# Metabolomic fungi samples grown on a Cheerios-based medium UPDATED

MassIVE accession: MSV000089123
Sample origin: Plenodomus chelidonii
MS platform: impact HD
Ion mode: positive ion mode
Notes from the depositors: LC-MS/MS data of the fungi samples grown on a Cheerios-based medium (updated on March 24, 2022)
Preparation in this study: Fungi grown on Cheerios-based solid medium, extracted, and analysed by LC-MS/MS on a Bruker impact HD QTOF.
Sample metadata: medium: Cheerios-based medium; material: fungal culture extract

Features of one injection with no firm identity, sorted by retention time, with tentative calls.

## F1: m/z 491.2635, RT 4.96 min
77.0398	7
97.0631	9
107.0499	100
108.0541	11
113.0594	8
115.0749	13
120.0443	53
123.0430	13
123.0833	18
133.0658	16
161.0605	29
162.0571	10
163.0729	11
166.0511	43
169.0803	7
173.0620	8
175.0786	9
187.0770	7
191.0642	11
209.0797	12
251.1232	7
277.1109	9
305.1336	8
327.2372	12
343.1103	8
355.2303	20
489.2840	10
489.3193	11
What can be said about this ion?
Fragments with one fitting formula: 107.0499 C7H7O+. No formula scored well. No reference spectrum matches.

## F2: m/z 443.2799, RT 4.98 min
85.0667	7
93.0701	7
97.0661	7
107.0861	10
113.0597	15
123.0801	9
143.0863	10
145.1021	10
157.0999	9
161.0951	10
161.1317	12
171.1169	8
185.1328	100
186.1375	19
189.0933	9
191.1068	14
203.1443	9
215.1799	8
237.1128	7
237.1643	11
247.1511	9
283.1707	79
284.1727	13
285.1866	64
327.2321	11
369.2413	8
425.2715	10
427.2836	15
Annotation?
Tentative composition C27H39O5+.
Fragment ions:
93.0701: C7H9+
97.0661: C6H9O+
107.0861: C8H11+
113.0597: C6H9O2+
123.0801: C8H11O+
143.0863: C11H11+
145.1021: C11H13+
171.1169: C13H15+
185.1328: C14H17+
191.1068: C12H15O2+
203.1443: C14H19O+
215.1799: C16H23+
237.1128: C13H17O4+
237.1643: C18H21+
283.1707: C19H23O2+
285.1866: C19H25O2+
327.2321: C22H31O2+
425.2715: C27H37O4+

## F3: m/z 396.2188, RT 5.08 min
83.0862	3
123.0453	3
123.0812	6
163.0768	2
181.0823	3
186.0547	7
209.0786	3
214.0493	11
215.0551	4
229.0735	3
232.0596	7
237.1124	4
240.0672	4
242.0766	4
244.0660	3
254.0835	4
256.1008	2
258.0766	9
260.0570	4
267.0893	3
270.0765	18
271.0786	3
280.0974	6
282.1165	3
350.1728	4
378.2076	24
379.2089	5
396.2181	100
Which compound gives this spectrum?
Tentative composition C24H30NO4+.
Fragment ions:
83.0862: C6H11+
123.0812: C8H11O+
163.0768: C10H11O2+
237.1124: C13H17O4+
240.0672: C14H10NO3+
254.0835: C15H12NO3+
258.0766: C14H12NO4+
267.0893: C16H13NO3+•
270.0765: C15H12NO4+
280.0974: C17H14NO3+
378.2076: C24H28NO3+
396.2181: C24H30NO4+ precursor

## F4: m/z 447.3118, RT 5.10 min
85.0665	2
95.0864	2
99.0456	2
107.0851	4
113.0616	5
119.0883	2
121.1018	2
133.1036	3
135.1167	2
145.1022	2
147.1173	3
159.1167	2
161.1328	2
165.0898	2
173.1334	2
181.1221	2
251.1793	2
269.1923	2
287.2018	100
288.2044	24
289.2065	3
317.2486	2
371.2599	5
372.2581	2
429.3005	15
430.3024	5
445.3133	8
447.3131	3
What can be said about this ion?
C27H43O5+; most likely C27H42O5 as [M+H]+. No structure assigned. Likely class: Steroids and steroid derivatives.
Fragment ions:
287.2018: C19H27O2+
371.2599: C24H35O3+
429.3005: C27H41O4+
447.3131: C27H43O5+ precursor

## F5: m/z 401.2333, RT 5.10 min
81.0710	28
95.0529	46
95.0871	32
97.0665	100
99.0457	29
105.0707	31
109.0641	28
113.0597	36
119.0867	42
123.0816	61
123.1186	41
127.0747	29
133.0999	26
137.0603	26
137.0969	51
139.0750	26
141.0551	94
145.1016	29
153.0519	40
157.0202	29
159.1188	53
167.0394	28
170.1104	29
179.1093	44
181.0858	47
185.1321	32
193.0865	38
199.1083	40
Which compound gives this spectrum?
Composition C24H33O5+; not identified further.

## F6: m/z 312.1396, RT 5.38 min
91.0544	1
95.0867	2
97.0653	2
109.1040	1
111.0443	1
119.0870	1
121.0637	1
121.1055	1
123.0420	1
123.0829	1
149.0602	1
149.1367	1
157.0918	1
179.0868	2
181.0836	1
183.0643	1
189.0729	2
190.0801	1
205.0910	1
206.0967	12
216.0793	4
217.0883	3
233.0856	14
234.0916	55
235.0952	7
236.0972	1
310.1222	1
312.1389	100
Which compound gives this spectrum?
C22H18NO+; most likely C22H17NO as [M+H]+. No structure assigned.
Fragment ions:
206.0967: C15H12N+
233.0856: C16H11NO+•
234.0916: C16H12NO+
312.1389: C22H18NO+ precursor

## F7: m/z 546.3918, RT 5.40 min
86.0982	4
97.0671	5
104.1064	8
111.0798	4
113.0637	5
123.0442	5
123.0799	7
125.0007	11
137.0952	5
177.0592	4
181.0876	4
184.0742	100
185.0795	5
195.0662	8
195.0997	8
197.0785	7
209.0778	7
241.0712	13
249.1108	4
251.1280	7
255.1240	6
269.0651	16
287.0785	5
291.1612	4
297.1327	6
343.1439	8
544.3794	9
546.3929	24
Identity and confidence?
Tentative composition C27H58NNaO6P+. Likely class: Glycerophospholipids.
Fragment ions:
137.0952: C7H14NaO+
181.0876: C10H13O3+
546.3929: C27H58NNaO6P+ precursor

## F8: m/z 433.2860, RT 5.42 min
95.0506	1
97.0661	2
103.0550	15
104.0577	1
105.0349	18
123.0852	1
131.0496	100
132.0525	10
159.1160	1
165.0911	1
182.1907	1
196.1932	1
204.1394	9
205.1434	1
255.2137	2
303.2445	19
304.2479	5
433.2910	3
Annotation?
Tentative composition C28H37N2O2+.
Fragment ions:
103.0550: C8H7+
105.0349: C7H5O+
131.0496: C9H7O+
204.1394: C13H18NO+
303.2445: C19H31N2O+
433.2910: C28H37N2O2+ precursor

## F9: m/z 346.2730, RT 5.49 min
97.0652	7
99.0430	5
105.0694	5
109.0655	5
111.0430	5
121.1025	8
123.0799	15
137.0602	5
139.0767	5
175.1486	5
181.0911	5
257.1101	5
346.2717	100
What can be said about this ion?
Composition C20H37NNaO2+; not identified further. Another ion of the same compound would help confirm this.
Fragment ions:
97.0652: C6H9O+
99.0430: C3H8NaO2+
109.0655: C7H9O+
111.0430: C4H8NaO2+
121.1025: C9H13+
139.0767: C8H11O2+
175.1486: C13H19+
346.2717: C20H37NNaO2+ precursor

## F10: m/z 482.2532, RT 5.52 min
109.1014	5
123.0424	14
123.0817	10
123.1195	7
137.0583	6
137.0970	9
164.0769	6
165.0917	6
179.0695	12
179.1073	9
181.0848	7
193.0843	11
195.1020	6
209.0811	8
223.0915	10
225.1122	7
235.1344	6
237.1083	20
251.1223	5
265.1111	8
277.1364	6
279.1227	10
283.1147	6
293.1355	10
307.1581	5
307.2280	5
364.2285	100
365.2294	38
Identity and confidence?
Fragments with one fitting formula: 137.0970 C9H13O+, 123.0817 C8H11O+, 109.1014 C8H13+. No formula scored well. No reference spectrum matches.

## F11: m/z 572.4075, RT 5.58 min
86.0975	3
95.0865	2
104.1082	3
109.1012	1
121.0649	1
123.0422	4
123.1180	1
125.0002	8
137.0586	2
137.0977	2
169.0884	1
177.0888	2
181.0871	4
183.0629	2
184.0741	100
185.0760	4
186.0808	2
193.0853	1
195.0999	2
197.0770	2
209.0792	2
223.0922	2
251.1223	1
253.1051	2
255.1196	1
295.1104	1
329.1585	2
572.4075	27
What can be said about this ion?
Tentatively the lipid LPC 23:2 or its isomer PC O-23:2 (C31H60NO7P, [M+H-H2O]+).
Fragment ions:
125.0002: C2H6O4P+
184.0741: C5H15NO4P+
572.4075: C31H59NO6P+ precursor

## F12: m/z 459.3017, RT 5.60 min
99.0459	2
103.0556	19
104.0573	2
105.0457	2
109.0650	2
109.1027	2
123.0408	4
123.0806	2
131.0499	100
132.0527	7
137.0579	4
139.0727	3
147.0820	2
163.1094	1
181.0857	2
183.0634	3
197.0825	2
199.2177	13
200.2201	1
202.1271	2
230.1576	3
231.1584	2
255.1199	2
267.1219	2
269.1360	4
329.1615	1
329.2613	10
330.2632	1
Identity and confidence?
Tentative composition C30H39N2O2+.
Fragment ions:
103.0556: C8H7+
131.0499: C9H7O+
199.2177: C12H27N2+
329.2613: C21H33N2O+

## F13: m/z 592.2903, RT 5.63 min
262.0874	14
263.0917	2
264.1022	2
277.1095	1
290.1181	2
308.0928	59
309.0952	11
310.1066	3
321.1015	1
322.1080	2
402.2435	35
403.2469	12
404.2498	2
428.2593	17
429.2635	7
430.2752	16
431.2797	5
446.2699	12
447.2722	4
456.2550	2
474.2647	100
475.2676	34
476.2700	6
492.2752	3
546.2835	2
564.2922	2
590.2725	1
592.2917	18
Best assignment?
Ranked ion formulas (unconfirmed): C27H47NO11P+ (score 0.38, explains 94%). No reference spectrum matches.

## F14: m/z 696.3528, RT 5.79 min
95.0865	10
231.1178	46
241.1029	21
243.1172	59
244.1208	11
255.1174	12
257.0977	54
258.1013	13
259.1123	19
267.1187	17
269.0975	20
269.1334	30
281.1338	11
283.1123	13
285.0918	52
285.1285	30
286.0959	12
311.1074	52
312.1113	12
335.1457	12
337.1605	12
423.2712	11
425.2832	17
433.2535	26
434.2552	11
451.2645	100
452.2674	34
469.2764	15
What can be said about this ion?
Fragments with one fitting formula: 95.0865 C7H11+. No formula scored well. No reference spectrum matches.

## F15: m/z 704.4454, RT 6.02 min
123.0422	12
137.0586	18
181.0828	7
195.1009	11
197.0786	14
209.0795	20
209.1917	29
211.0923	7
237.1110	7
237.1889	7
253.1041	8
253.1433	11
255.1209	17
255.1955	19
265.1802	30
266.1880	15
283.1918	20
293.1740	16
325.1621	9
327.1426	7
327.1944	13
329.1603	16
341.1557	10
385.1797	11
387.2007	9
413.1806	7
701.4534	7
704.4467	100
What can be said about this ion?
Tentative composition C36H63N3NaO9+. This scan alone may not settle the call.
Fragment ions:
181.0828: C5H13N2O5+
195.1009: C9H16NaO3+
209.1917: C14H25O+
237.1110: C11H18NaO4+
253.1041: C8H17N2O7+
266.1880: C14H24N3O2+
283.1918: C16H27O4+
293.1740: C15H26NaO4+
325.1621: C12H25N2O8+
387.2007: C17H32NaO8+
413.1806: C18H30NaO9+
704.4467: C36H63N3NaO9+ precursor
Candidates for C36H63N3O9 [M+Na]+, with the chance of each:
Enniatin A, CCC(C)C1C(=O)OC(C(C)C)C(=O)N(C)C(C(C)CC)C(=O)OC(C(C)C)C(=O)N(C)C(C(C)CC)C(=O)OC(C(C)C)C(=O)N1C 0.14
CCC(C)C1OC(=O)C(C(C)C)N(C)C(=O)C(C(C)CC)OC(=O)C(C(C)C)N(C)C(=O)C(C(C)CC)OC(=O)C(C(C)C)N(C)C1=O 0.07
Enniatin C, CC(C)CC1C(=O)OC(C(C)C)C(=O)N(C)C(CC(C)C)C(=O)OC(C(C)C)C(=O)N(C)C(CC(C)C)C(=O)OC(C(C)C)C(=O)N1C 0.04
not listed 0.75

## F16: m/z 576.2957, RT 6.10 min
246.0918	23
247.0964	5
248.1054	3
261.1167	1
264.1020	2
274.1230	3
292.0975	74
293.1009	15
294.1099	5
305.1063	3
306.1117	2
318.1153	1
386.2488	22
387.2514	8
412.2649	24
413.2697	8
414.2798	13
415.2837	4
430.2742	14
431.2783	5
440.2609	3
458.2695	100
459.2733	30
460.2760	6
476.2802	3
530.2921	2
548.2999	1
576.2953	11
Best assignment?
Ranked ion formulas (unconfirmed): C26H46N3O9S+ (score 0.13, explains 100%); C32H43NNaO7+ (score 0.11, explains 97%). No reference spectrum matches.
